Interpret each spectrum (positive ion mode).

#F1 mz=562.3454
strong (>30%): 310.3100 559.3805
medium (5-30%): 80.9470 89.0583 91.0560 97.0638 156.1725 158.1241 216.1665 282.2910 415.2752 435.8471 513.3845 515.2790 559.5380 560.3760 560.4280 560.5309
No confident formula. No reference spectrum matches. Elutes at 9.6 min.

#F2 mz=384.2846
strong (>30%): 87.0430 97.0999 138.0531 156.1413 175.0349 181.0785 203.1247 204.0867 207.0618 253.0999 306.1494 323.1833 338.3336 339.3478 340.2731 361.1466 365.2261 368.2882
Low-mass fragments fit 97.0999 C7H13+, 87.0430 C4H7O2+. No confident formula. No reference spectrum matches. Elutes at 9.6 min.

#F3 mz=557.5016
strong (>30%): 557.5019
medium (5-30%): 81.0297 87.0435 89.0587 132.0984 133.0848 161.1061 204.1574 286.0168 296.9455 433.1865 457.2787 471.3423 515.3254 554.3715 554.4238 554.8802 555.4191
Low-mass fragments fit 89.0587 C4H9O2+, 87.0435 C4H7O2+. Often a marker: 89.0587 (polyethylene glycol unit); isomers are possible. No confident formula. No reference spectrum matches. Elutes at 10.1 min.

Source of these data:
Acquired on: maXis
Study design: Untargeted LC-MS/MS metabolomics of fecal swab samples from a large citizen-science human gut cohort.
This injection: run type: blank
Data set: AmericanGut3K dataset
MassIVE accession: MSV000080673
